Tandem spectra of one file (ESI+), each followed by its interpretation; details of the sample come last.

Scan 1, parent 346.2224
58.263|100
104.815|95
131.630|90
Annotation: Tentative composition C17H32NO6+. This scan alone may not settle the call. Some main peaks are unassigned, so the spectrum may be mixed. Retention 559 s. Collision energy 30.

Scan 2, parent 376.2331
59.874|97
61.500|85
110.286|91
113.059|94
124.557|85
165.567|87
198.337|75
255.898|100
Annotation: Tentative composition C18H34NO7+. This scan alone may not settle the call. Some main peaks are unassigned, so the spectrum may be mixed. Retention 560 s. Collision energy 30.

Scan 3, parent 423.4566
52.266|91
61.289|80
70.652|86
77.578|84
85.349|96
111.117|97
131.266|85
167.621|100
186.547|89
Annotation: Tentative composition C29H59O+. Another ion of the same compound would help confirm this. Some main peaks are unassigned, so the spectrum may be mixed. Retention 560 s. Collision energy 30.

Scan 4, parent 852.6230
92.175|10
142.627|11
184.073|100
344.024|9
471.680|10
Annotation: Tentative composition C47H87N3O8P+. Another ion of the same compound would help confirm this. (p = 0.81). Retention 562 s. Collision energy 30.

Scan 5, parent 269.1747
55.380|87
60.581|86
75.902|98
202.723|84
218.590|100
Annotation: Tentative composition C15H25O4+. This scan alone may not settle the call. Some main peaks are unassigned, so the spectrum may be mixed. The spectrum may be mixed. Retention 562 s. Collision energy 30.

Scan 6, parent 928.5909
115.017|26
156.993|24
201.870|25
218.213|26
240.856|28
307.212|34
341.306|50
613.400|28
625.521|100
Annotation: Tentative composition C49H87NO13P+. This scan alone may not settle the call. Retention 557 s. Collision energy 30.

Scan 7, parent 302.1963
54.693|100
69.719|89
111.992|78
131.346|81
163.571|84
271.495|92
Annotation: Tentative composition C15H28NO5+. This scan alone may not settle the call. Some main peaks are unassigned, so the spectrum may be mixed. Retention 558 s. Collision energy 30.

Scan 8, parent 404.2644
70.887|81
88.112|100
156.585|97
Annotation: Tentative composition C20H38NO7+. Another ion of the same compound would help confirm this. Some main peaks are unassigned, so the spectrum may be mixed. Retention 558 s. Collision energy 30.

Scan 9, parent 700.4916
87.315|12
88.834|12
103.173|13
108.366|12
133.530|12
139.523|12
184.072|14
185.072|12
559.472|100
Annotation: Precursor loses C2H8NO4P to 559.472. Ion formula C38H71NO8P+; adduct and structure open. Class: Glycerophospholipids. (p = 0.99). Retention 559 s. Collision energy 30.

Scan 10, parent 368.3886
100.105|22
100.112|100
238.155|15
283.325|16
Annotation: Tentative composition C24H50NO+. (p = 0.87). Retention 560 s. Collision energy 30.

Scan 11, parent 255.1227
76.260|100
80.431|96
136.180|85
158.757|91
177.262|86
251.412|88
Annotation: Tentative composition C13H19O5+. Another ion of the same compound would help confirm this. Some main peaks are unassigned, so the spectrum may be mixed. The spectrum may be mixed. Retention 560 s. Collision energy 30.

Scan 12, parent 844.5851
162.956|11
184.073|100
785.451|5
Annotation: Tentative composition C49H83NO8P+. (p = 0.65). Retention 560 s. Collision energy 30.

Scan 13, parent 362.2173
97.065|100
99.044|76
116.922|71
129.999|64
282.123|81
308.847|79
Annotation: Tentative composition C17H32NO7+. This scan alone may not settle the call. Some main peaks are unassigned, so the spectrum may be mixed. Retention 562 s. Collision energy 30.

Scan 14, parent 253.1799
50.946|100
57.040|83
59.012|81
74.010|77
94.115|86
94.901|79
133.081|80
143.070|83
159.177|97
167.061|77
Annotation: Tentative composition C15H25O3+. This scan alone may not settle the call. Some main peaks are unassigned, so the spectrum may be mixed. Retention 563 s. Collision energy 30.

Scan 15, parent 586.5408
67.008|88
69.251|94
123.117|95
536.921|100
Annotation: Tentative composition C35H72NO5+. This scan alone may not settle the call. Some main peaks are unassigned, so the spectrum may be mixed. Retention 558 s. Collision energy 30.

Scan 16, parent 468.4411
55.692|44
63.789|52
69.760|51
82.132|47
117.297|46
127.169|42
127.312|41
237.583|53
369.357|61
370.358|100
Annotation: Ion formula C29H58NO3+; adduct and structure open. This scan alone may not settle the call. Some main peaks are unassigned, so the spectrum may be mixed. Retention 563 s. Collision energy 30.

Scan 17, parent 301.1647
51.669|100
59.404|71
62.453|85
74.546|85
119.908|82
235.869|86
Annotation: Tentative composition C15H25O6+. Another ion of the same compound would help confirm this. Some main peaks are unassigned, so the spectrum may be mixed. Retention 560 s. Collision energy 30.

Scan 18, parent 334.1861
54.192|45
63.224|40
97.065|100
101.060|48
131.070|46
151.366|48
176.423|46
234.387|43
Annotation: Tentative composition C15H28NO7+. This scan alone may not settle the call. Some main peaks are unassigned, so the spectrum may be mixed. Retention 561 s. Collision energy 30.

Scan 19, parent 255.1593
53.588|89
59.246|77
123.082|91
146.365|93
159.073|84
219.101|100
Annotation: Tentative composition C14H23O4+. This scan alone may not settle the call. Some main peaks are unassigned, so the spectrum may be mixed. The spectrum may be mixed. Retention 558 s. Collision energy 30.

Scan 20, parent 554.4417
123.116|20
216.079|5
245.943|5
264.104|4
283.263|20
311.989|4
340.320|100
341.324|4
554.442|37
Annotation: Ion formula C32H60NO6+; adduct and structure open. Class: Fatty Acyls. This scan alone may not settle the call. (p = 0.94). Retention 562 s. Collision energy 30.

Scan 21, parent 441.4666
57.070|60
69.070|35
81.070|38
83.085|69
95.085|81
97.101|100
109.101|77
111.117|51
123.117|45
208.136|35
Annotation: Tentative composition C29H61O2+. This scan alone may not settle the call. (p = 0.83). Retention 563 s. Collision energy 30.
Chance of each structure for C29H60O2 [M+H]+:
- Erythro-6,8-nonacosanediol, CCCCCCCCCCCCCCCCCCCCCC(O)CC(O)CCCCC 0.13
- nonacosane-1,10-diol, CCCCCCCCCCCCCCCCCCCC(O)CCCCCCCCCO 0.07
- none of these 0.80

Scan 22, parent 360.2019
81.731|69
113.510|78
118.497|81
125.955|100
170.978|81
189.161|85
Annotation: Tentative composition C17H30NO7+. This scan alone may not settle the call. Some main peaks are unassigned, so the spectrum may be mixed. The spectrum may be mixed. Retention 559 s. Collision energy 30.

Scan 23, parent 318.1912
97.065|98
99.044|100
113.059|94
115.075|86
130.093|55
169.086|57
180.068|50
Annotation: Tentative composition C15H28NO6+. (p = 0.50). Retention 558 s. Collision energy 30.

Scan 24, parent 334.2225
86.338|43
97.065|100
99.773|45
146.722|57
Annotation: Ion formula C16H32NO6+; adduct and structure open. This scan alone may not settle the call. Some main peaks are unassigned, so the spectrum may be mixed. The spectrum may be mixed. Retention 560 s. Collision energy 30.

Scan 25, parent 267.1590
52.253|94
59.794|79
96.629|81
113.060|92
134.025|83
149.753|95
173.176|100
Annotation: Ion formula C15H23O4+; adduct and structure open. This scan alone may not settle the call. Some main peaks are unassigned, so the spectrum may be mixed. Retention 563 s. Collision energy 30.

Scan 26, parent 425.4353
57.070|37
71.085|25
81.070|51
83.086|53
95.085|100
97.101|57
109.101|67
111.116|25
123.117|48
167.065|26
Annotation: Likely formula C28H56O2 ([M+H]+, ion C28H57O2+). Class: Fatty Acyls. (p = 0.86). Retention 562 s. Collision energy 30.
Chance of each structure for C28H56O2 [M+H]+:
- octacos-11-ene-1,28-diol, OCCCCCCCCCCC=CCCCCCCCCCCCCCCCCO 0.05
- 16-hydroxy-26-methylheptacosan-2-one, CC(=O)CCCCCCCCCCCCCC(O)CCCCCCCCCC(C)C 0.04
- octacos-10-ene-1,12-diol, CCCCCCCCCCCCCCCCC(O)C=CCCCCCCCCCO 0.04
- 5-hydroxyoctacosan-9-one, CCCCCCCCCCCCCCCCCCCC(=O)CCCC(O)CCCC 0.03
- none of these 0.84

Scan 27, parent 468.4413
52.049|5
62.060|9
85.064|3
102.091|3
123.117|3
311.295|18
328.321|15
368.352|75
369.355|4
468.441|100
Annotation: [M+H]+ of C29H57NO3; a weak lead is CCCCCCCCCCCCCCCCCC(=O)OCCN1C(C)(C)CC(O)CC1(C)C or something close to it. (p = 0.70). Retention 558 s. Collision energy 30.
Chance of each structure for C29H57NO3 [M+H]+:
- CCCCCCCCCCCCCCCCCC(=O)OCCN1C(C)(C)CC(O)CC1(C)C 0.70
- none of these 0.30

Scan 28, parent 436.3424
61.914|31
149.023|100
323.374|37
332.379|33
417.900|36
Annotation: Ion formula C26H46NO4+; adduct and structure open. This scan alone may not settle the call. Some main peaks are unassigned, so the spectrum may be mixed. Retention 558 s. Collision energy 30.

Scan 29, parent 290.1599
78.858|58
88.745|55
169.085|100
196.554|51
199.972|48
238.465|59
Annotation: Ion formula C13H24NO6+; adduct and structure open. This scan alone may not settle the call. Some main peaks are unassigned, so the spectrum may be mixed. Retention 560 s. Collision energy 30.

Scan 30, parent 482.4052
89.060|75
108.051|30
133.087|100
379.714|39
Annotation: Likely formula C25H52O7 ([M+NH4]+, ion C25H56NO7+). Class: Organooxygen compounds. This scan alone may not settle the call. (p = 0.92). Retention 561 s. Collision energy 30.
Chance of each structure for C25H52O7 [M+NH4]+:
- CCCCCCCCCCCCCOCCOCCOCCOCCOCCOCCO 0.30
- CCCCCCCCCCCC(C)OCCOCCOCCOCCOCCOCCO (in silico) 0.04
- CC(C)CCCCCCCCCCOCCOCCOCCOCCOCCOCCO 0.03
- none of these 0.63

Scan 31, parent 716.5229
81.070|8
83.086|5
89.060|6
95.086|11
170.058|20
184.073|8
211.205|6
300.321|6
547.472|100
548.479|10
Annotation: Likely formula C39H74NO8P ([M+H]+, ion C39H75NO8P+). (p = 0.97). Retention 558 s. Collision energy 30.
Chance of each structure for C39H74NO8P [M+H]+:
- CCCCCC=CCC=CCCCCCCCC(=O)OC(COC(=O)CCCCCCCCCCCCC)COP(=O)(O)OCCN(C)C 0.30
- CCCCCC=CCC=CCCCCCCCC(=O)OCC(COP(=O)(O)OCCN(C)C)OC(=O)CCCCCCCCCCCCC 0.30
- none of these 0.40

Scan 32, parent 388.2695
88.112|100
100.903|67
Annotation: Tentative composition C20H38NO6+. Another ion of the same compound would help confirm this. (p = 0.79). Retention 560 s. Collision energy 30.

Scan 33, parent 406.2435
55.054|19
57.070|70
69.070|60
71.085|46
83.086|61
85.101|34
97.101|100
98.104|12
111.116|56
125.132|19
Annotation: Tentative composition C19H36NO8+. This scan alone may not settle the call. (p = 0.75) The spectrum may be mixed. Retention 560 s. Collision energy 30.

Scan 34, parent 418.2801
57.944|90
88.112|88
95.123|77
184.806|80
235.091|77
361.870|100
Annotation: Tentative composition C21H40NO7+. This scan alone may not settle the call. Some main peaks are unassigned, so the spectrum may be mixed. The spectrum may be mixed. Retention 560 s. Collision energy 30.

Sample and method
Species: Caenorhabditis elegans
MS platform: Thermo Orbitrap ID-X Tribrid
Material: whole worms (day 1 adults)
Genotype: wild type
Method: positive mode lipidomics, C18
Time: day 1 adult
Medium: NGM plates with OP50, 51 mM NaCl
This injection: sample source: C.Elegans tissue
Project: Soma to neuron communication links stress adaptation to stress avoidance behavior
